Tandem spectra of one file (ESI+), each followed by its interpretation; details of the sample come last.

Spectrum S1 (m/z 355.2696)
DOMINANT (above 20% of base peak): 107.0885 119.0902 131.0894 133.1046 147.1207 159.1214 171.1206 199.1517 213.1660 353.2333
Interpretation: Candidate ion formulas, none certain: C21H39O2S+ (score 0.28, explains 62%). Observed at 294 s.

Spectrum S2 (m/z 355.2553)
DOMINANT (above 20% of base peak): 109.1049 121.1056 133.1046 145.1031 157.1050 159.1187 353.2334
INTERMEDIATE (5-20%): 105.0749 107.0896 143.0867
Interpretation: Unknown. Observed at 297 s.

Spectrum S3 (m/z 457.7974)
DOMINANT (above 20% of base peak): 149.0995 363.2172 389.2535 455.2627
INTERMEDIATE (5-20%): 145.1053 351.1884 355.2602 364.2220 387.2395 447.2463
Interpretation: Not annotated. Observed at 306 s.

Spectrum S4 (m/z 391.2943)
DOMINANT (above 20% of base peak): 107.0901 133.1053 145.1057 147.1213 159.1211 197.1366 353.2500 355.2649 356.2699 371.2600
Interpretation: Not annotated. Observed at 321 s.

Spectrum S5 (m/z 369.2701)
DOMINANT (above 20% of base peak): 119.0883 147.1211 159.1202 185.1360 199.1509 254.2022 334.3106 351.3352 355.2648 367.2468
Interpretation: Not annotated. Observed at 336 s.

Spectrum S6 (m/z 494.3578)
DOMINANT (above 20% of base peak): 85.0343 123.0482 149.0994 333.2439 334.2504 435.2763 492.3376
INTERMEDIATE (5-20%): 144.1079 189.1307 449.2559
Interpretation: Not annotated. Observed at 342 s.

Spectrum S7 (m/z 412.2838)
DOMINANT (above 20% of base peak): 357.2817 [C24H37O2+] 358.2827
INTERMEDIATE (5-20%): 135.1205 147.1215 149.1361 161.1360 215.1828 [C16H23+] 243.2137 [C18H27+] 247.1718 [C16H23O2+] 395.2281
Interpretation: Ion formula probably C26H38NO3+. The call may need more than this one scan. Confidence 0.61. Observed at 371 s.

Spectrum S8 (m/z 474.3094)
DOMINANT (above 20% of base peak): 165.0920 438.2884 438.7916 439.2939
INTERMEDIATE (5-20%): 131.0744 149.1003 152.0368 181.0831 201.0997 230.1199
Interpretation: Losses from the precursor: 2 H2O to 438.2884. Observed at 427 s.

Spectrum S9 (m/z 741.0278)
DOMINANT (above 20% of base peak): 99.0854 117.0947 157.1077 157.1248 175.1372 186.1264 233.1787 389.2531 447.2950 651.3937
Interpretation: Unassigned. Observed at 513 s.

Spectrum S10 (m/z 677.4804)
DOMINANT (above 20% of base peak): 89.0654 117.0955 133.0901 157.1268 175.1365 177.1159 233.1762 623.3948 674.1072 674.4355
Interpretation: Not annotated. Observed at 546 s.

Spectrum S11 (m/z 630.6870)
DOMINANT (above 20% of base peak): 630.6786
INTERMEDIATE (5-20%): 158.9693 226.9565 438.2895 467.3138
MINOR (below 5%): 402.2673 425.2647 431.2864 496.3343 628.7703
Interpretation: Reads as inorganic or metal-containing ion. This scan alone may not settle the call. Confidence 0.67. Observed at 699 s.

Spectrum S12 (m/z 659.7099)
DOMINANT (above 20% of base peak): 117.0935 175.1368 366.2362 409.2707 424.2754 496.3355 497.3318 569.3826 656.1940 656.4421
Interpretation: Reads as inorganic or metal-containing ion. This scan alone may not settle the call. Confidence 0.58. Observed at 728 s.

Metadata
Organism or sample type: Mus musculus
Mass spectrometer: impact
Run details: health: healthy; time: day 28 post-infection; treatment: uninfected control; infection phase: post; latitude and longitude as deposited: 32.84 N, 117.26 W; method: LC-MS C18 positive ESI, maXis Impact; material: feces; extract: 50% methanol
